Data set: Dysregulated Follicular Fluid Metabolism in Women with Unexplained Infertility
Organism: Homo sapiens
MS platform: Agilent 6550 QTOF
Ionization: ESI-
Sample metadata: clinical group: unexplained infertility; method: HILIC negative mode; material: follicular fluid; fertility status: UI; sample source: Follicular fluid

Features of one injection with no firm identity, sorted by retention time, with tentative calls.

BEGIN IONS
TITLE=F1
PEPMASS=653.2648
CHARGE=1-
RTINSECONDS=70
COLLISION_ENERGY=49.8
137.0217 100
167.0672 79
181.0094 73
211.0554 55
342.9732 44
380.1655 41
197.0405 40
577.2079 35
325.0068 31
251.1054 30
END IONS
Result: Composition C34H41N2O11-; not identified further. This scan alone may not settle the call.

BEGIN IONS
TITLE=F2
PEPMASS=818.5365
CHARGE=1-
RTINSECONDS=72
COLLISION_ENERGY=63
279.2297 100 C18H31O2-
305.2448 31 C20H33O2-
283.2609 31 C18H35O2-
255.2299 29 C16H31O2-
280.2327 16
168.0405 13 C8H8O4-•
281.2439 11
224.0657 10
256.2332 9
306.2471 6
END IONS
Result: Best ion formula, uncertain: C44H82ClNO8P-.

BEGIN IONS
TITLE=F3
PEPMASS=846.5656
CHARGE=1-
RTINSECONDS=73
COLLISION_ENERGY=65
305.2458 100 C20H33O2-
283.2609 80 C18H35O2-
284.2621 22
306.2489 21
303.2293 15 C20H31O2-
307.2571 13
224.0658 12
168.0402 10
255.2272 8
259.2388 4
END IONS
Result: A weak lead: PC 40:7;O, C48H82NO9P, [M-H]-.

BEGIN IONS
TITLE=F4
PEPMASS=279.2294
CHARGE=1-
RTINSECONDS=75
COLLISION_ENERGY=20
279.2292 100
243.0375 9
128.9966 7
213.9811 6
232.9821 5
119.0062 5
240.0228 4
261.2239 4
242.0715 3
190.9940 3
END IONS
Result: Best ion formula, uncertain: C18H31O2-. Possibly formed in the source.

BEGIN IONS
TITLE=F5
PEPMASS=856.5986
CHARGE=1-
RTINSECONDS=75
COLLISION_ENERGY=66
305.2451 100 C20H33O2-
168.0396 53
283.2623 52 C18H35O2-
306.2473 29
307.2611 25 C20H35O2-
284.2639 17
152.9948 9 C3H6O5P-
304.2341 9
255.2311 8 C16H31O2-
266.9789 7
END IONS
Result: Likely formula C46H86NO8P ([M+HCOO]-, ion C47H87NO10P-).

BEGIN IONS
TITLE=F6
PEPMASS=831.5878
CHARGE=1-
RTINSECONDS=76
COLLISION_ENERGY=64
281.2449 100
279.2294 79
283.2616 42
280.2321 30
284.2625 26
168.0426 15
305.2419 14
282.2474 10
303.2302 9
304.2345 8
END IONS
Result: Best ion formula, uncertain: C45H85NO10P-.

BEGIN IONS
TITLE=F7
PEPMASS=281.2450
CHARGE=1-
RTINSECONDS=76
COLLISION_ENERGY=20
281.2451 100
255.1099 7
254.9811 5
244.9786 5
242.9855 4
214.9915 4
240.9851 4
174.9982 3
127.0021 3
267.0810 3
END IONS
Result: Best ion formula, uncertain: C18H33O2-. Possibly formed in the source.

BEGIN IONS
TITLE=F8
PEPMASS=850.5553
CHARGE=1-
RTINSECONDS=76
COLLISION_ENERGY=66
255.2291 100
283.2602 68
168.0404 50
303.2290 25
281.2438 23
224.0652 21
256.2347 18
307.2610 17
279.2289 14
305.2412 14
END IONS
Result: Best ion formula, uncertain: C47H81NO10P-. Some main peaks are unassigned, so the spectrum may be mixed.

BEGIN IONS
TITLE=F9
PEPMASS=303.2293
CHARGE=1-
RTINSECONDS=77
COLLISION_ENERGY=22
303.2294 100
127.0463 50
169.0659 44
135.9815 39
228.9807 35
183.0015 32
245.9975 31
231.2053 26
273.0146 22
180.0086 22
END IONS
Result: Best ion formula, uncertain: C20H31O2-. Possibly formed in the source. Some main peaks are unassigned, so the spectrum may be mixed.

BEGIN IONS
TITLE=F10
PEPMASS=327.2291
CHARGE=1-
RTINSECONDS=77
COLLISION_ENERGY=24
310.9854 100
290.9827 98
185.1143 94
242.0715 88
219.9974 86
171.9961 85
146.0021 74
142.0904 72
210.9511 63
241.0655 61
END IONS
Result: Unknown.

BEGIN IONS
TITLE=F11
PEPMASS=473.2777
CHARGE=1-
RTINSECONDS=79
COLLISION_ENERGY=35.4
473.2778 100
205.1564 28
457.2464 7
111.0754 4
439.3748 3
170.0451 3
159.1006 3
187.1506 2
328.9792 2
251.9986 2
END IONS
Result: Best ion formula, uncertain: C28H42O4P-. This scan alone may not settle the call.

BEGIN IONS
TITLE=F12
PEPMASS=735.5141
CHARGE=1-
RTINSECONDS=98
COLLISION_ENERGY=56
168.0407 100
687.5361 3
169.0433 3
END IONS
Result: Best ion formula, uncertain: C39H77ClN2O6P-.

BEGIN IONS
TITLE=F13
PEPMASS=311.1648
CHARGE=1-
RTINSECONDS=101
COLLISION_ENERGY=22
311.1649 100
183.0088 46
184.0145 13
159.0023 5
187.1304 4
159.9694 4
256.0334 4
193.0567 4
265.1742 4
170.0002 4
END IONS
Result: Composition C17H27O3S-; not identified further. This scan alone may not settle the call.

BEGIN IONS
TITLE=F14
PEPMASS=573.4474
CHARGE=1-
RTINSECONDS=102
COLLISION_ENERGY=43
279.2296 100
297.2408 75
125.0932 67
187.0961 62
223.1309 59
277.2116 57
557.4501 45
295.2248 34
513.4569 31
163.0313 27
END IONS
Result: Best ion formula, uncertain: C36H61O5-. Some main peaks are unassigned, so the spectrum may be mixed.

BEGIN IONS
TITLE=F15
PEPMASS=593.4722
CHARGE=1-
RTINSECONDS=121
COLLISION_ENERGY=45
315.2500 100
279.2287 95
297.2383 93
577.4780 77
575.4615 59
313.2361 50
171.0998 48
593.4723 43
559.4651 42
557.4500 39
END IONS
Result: Mass differences fit H2O to 575.4615, 2 H2O to 557.4500.
